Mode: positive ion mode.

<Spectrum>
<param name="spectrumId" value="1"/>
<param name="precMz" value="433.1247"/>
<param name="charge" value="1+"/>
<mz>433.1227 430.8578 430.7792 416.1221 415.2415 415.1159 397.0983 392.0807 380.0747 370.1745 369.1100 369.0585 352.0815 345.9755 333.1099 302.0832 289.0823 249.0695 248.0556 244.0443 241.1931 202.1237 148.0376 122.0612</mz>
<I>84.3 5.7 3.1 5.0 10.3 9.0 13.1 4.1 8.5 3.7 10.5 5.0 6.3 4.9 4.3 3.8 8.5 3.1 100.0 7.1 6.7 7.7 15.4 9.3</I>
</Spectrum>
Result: Likely formula C20H20N2O9 ([M+H]+, ion C20H21N2O9+). A better scan would help confirm this. Estimated probability 0.81. tR 4.1 min.
Assigned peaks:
- 148.0376 C8H6NO2+
- 244.0443 C9H10NO7+ (loss of C11H11NO2)
- 248.0556 C12H10NO5+ (loss of C8H11NO4)
- 289.0823 C14H13N2O5+ (loss of C6H8O4)
- 352.0815 C19H14NO6+ (loss of CH7NO3)
- 369.0585 C19H13O8+ (loss of CH8N2O)
- 380.0747 C20H14NO7+ (loss of 2 H2O + NH3)
- 433.1227 precursor
Ranked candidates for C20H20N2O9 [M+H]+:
- 7% Trichodermamide A, COc1ccc2cc(NC(=O)C3=NOC4C(O)C=CC(O)C4(O)C3)c(=O)oc2c1OC
- 6% COc1ccc2cc(OC(=O)C3=NOC4C(O)C=CC(O)C4(O)C3)c(=O)[nH]c2c1OC
- 87% other

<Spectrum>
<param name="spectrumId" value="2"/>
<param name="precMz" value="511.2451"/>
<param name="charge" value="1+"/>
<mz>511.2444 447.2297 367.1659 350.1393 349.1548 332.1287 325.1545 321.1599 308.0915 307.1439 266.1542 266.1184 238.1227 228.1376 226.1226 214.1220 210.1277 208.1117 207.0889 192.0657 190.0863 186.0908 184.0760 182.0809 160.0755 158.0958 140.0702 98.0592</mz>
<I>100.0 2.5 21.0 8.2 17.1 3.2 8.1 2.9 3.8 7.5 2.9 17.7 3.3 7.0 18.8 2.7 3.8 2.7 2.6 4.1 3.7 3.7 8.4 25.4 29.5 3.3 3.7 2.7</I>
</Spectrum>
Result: Formula candidates: C28H35N2O7+, score 0.30. By mass alone: 158.0958 C11H12N+. tR 4.1 min.

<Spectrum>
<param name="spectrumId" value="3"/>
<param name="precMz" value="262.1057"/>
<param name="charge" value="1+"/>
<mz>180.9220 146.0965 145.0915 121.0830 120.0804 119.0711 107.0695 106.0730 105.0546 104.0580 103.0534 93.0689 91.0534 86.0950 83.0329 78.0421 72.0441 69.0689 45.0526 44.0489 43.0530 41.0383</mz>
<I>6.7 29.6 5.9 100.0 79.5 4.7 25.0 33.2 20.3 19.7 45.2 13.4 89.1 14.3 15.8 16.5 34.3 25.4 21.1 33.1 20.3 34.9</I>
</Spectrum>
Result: Likely formula C12H17NO4 ([M+Na]+, ion C12H17NNaO4+). A better scan would help confirm this. Estimated probability 0.75. tR 4.1 min.
Assigned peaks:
- 41.0383 C3H5+
- 43.0530 C3H7+
- 44.0489 C2H6N+
- 69.0689 C5H9+ (loss of C7H8NNaO4)
- 72.0441 C3H6NO+ (loss of C9H11NaO3)
- 86.0950 C5H12N+ (loss of C7H5NaO4)
- 91.0534 C7H7+ (loss of C5H10NNaO4)
- 93.0689 C7H9+ (loss of C5H8NNaO4)
- 103.0534 C8H7+ (loss of C4H10NNaO4)
- 105.0546 C4H9O3+ (loss of C8H8NNaO)
- 107.0695 C4H11O3+ (loss of C8H6NNaO)
- 120.0804 C8H10N+ (loss of C4H7NaO4)
- 146.0965 C10H12N+ (loss of C2H5NaO4)

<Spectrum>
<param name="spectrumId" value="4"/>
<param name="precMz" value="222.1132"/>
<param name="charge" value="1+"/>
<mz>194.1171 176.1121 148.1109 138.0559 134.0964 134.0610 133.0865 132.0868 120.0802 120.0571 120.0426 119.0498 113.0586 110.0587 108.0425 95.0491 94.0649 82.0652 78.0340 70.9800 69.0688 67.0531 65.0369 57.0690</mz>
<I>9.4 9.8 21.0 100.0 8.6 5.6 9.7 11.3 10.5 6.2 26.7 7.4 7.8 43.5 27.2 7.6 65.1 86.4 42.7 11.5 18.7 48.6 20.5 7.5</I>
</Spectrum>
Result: Likely formula C12H15NO3 ([M+H]+, ion C12H16NO3+). Estimated probability 0.91. tR 4.1 min.
Assigned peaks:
- 57.0690 C4H9+ (loss of C8H7NO3)
- 67.0531 C5H7+ (loss of C7H9NO3)
- 69.0688 C5H9+ (loss of C7H7NO3)
- 78.0340 C5H4N+ (loss of C7H12O3)
- 82.0652 C5H8N+ (loss of C7H8O3)
- 94.0649 C6H8N+ (loss of C6H8O3)
- 95.0491 C6H7O+ (loss of C6H9NO2)
- 110.0587 C6H8NO+ (loss of C6H8O2)
- 113.0586 C6H9O2+ (loss of C6H7NO)
- 119.0498 C8H7O+ (loss of C4H9NO2)
- 120.0802 C8H10N+ (loss of C4H6O3)
- 134.0964 C9H12N+ (loss of C3H4O3)
- 148.1109 C10H14N+ (loss of C2H2O3)
- 194.1171 C11H16NO2+ (loss of CO)

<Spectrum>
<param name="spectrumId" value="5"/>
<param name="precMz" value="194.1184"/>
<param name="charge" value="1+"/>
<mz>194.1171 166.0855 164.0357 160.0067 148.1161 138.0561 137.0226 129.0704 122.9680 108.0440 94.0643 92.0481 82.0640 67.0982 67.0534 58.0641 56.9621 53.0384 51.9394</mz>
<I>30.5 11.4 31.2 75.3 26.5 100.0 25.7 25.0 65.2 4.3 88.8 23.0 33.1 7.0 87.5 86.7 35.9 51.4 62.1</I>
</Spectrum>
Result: The ion is C11H16NO2+. May be an in-source fragment. tR 4.2 min.

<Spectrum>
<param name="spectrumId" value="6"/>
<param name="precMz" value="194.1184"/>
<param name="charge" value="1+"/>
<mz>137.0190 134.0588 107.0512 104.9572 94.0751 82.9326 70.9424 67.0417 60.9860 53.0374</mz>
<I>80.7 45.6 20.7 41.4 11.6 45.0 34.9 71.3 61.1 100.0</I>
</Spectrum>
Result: Likely formula C11H15NO2 ([M+H]+, ion C11H16NO2+). Some main peaks are unassigned, so the spectrum may be mixed. tR 4.2 min.

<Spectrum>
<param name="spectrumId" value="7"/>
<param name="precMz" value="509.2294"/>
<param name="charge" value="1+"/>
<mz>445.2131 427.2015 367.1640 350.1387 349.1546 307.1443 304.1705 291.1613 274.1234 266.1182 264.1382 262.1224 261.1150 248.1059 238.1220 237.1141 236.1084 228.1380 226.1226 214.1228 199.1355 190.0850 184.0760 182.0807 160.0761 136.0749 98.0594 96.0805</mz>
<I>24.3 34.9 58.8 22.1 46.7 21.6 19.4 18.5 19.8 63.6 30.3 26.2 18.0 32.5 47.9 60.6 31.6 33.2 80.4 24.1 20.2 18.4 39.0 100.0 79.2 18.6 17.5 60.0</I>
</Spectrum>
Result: By mass alone: 96.0805 C6H10N+. tR 4.2 min.

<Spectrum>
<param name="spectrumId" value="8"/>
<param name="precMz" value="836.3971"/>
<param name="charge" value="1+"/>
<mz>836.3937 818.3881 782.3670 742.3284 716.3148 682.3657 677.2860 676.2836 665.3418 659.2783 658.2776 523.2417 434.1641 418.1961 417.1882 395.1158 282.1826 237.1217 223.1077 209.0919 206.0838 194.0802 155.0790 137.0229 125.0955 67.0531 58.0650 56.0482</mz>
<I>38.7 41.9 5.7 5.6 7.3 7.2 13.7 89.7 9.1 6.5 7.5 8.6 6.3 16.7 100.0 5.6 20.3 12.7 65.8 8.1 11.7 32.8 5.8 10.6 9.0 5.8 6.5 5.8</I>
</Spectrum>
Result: By mass alone: 58.0650 C3H8N+, 56.0482 C3H6N+. tR 4.2 min.

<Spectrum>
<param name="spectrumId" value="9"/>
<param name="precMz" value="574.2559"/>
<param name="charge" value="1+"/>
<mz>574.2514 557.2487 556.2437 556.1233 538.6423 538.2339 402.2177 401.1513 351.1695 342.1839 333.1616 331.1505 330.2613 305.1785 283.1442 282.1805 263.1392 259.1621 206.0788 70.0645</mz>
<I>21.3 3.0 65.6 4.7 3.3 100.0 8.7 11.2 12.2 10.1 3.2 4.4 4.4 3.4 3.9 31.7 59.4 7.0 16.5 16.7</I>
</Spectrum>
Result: Formula candidates: C32H36N3O7+, score 0.26. Mass differences fit H2O to 556.2437. By mass alone: 70.0645 C4H8N+. Commonly read as 70.0645 (proline immonium), though other structures fit. tR 4.2 min.

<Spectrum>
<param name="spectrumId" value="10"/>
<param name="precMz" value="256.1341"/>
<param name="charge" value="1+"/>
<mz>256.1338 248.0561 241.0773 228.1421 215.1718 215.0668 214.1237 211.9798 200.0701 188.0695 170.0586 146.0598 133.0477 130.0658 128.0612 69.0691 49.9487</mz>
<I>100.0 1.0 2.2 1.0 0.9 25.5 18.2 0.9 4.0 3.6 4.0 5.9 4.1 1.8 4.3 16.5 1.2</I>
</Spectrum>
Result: Ion formula probably C16H18NO2+. A better scan would help confirm this. tR 4.3 min.

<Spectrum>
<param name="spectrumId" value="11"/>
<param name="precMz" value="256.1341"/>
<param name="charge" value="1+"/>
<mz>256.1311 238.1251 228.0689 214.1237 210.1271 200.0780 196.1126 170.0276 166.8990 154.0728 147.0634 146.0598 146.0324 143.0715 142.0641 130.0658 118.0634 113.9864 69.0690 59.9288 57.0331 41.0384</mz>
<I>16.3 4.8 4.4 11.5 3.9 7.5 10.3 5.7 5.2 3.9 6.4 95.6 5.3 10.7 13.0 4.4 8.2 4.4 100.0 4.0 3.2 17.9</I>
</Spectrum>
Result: Likely formula C16H17NO2 ([M+H]+, ion C16H18NO2+). Likely class: Indoles and derivatives. Estimated probability 0.81. tR 4.3 min.
Assigned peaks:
- 41.0384 C3H5+
- 69.0690 C5H9+ (loss of C11H9NO2)
- 130.0658 C9H8N+ (loss of C7H10O2)
- 142.0641 C10H8N+ (loss of C6H10O2)
- 143.0715 C10H9N+•
- 146.0598 C9H8NO+ (loss of C7H10O)
- 196.1126 C14H14N+ (loss of C2H4O2)
- 256.1311 precursor
Ranked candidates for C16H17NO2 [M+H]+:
- 8% 3-acetonylidene-7-prenylindolin-2-one, CC(=O)C=C1C(=O)Nc2c(CC=C(C)C)cccc21
- 7% 3-[1-(3-methylbut-2-enyl)indol-3-yl]prop-2-enoic acid, CC(C)=CCn1cc(C=CC(=O)O)c2ccccc21
- 85% other

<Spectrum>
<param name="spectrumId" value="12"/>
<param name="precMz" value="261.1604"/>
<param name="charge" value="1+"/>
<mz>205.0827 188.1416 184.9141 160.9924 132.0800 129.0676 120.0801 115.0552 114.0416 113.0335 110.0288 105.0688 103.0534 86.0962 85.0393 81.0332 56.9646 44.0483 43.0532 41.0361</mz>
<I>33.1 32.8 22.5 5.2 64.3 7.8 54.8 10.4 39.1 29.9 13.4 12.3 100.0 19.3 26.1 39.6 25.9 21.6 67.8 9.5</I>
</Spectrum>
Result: Ion formula probably C15H21N2O2+. Estimated probability 0.80. tR 4.3 min.
Assigned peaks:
- 43.0532 C3H7+
- 44.0483 C2H6N+
- 81.0332 C5H5O+ (loss of C10H16N2O)
- 85.0393 C3H5N2O+ (loss of C12H16O)
- 86.0962 C5H12N+ (loss of C10H9NO2)
- 103.0534 C8H7+ (loss of C7H14N2O2)
- 105.0688 C8H9+ (loss of C7H12N2O2)
- 113.0335 C4H5N2O2+ (loss of C11H16)
- 120.0801 C8H10N+ (loss of C7H11NO2)
- 132.0800 C9H10N+ (loss of C6H11NO2)
- 188.1416 C13H18N+ (loss of C2H3NO2)

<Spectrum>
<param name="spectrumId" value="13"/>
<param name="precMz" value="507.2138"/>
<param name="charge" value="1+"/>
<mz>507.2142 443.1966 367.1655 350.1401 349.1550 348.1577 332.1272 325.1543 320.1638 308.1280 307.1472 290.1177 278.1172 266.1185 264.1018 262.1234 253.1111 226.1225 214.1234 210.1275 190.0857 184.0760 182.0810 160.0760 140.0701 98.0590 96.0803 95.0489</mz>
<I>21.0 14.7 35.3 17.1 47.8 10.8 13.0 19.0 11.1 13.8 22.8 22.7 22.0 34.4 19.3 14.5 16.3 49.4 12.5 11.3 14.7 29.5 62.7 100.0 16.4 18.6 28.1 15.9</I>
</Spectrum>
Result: Mass differences fit CH2O2 + H2O to 443.1966. By mass alone: 96.0803 C6H10N+. tR 4.3 min.

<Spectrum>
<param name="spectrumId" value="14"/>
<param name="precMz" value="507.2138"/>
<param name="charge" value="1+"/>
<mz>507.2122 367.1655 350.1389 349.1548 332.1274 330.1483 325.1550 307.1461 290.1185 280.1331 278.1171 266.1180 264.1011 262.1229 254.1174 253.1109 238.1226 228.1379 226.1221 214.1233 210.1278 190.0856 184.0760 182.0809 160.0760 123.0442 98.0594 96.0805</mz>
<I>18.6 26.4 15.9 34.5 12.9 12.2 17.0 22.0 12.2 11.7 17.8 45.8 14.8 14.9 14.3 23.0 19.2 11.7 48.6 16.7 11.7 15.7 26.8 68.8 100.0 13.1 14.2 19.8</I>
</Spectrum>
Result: By mass alone: 123.0442 C7H7O2+, 96.0805 C6H10N+. tR 4.3 min.

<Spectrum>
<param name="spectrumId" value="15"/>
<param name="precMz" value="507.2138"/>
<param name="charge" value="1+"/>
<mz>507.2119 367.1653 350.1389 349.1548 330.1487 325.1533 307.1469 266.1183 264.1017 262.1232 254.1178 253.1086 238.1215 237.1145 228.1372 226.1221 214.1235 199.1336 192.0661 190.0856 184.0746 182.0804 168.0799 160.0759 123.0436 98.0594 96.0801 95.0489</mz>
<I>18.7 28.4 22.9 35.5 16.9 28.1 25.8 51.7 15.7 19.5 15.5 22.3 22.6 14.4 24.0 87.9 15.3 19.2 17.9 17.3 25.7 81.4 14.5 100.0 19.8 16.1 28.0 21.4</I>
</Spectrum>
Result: By mass alone: 96.0801 C6H10N+. tR 4.3 min.

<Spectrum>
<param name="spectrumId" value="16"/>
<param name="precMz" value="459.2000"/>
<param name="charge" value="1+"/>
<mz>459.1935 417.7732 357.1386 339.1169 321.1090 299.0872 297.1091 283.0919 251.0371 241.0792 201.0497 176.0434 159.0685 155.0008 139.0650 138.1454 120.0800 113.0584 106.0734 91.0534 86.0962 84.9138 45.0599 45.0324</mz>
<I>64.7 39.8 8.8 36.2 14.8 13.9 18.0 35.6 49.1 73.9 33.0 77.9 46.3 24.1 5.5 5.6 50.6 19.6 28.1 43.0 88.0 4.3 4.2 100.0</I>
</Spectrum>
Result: By mass alone: 120.0800 C8H10N+, 91.0534 C7H7+, 86.0962 C5H12N+, 45.0324 C2H5O+. Commonly read as 120.0800 (phenylalanine immonium), 91.0534 (benzyl or tropylium), 86.0962 (leucine or isoleucine immonium), though other structures fit. tR 4.3 min.

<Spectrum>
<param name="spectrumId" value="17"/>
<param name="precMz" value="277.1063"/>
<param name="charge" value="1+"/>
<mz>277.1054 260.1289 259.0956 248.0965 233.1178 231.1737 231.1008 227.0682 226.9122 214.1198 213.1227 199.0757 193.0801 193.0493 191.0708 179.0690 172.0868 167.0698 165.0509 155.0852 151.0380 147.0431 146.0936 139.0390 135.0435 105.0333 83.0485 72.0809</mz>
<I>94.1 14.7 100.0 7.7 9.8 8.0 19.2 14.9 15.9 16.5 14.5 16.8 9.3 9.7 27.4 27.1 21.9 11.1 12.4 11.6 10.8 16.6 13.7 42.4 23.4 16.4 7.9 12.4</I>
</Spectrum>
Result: By mass alone: 155.0852 C12H11+, 139.0390 C7H7O3+, 72.0809 C4H10N+. tR 4.3 min.

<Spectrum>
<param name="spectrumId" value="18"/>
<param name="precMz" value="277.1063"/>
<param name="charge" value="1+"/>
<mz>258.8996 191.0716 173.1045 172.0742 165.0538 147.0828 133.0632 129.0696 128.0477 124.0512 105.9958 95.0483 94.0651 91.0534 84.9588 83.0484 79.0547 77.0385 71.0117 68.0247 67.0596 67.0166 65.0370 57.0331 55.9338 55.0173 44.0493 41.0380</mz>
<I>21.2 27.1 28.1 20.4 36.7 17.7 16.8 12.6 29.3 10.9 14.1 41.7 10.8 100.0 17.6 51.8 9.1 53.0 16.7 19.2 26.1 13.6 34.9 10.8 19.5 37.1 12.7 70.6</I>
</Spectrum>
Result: By mass alone: 129.0696 C10H9+, 94.0651 C6H8N+, 91.0534 C7H7+, 79.0547 C6H7+, 77.0385 C6H5+, 71.0117 C3H3O2+, 57.0331 C3H5O+, 55.0173 C3H3O+, 44.0493 C2H6N+, 41.0380 C3H5+. Commonly read as 91.0534 (benzyl or tropylium), though other structures fit. tR 4.3 min.

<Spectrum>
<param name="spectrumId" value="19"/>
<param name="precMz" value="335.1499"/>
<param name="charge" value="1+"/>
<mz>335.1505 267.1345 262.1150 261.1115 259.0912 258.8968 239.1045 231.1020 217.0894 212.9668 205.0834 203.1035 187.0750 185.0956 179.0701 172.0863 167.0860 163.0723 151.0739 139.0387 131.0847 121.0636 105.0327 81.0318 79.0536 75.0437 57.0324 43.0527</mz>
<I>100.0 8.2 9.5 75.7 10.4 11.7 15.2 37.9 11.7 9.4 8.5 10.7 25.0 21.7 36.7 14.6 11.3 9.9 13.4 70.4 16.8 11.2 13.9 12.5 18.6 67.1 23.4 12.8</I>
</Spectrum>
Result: Formula candidates: C18H23O6+, score 0.78. The first would be C18H22O6 as [M+H]+. If C18H23O6+: main product ions: 261.1115 C15H17O4+, 239.1045 C16H15O2+, 231.1020 C14H15O3+, 187.0750 C12H11O2+, 185.0956 C13H13O+, 179.0701 C10H11O3+, 167.0860 C13H11+, 151.0739 C9H11O2+, 139.0387 C7H7O3+, 131.0847 C10H11+, 121.0636 C8H9O+, 105.0327 C7H5O+, 79.0536 C6H7+, 75.0437 C3H7O2+, 57.0324 C3H5O+. tR 4.4 min.

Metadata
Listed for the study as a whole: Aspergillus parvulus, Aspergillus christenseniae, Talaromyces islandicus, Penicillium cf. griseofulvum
MS platform: 6545 Q-TOF LC/MS
Study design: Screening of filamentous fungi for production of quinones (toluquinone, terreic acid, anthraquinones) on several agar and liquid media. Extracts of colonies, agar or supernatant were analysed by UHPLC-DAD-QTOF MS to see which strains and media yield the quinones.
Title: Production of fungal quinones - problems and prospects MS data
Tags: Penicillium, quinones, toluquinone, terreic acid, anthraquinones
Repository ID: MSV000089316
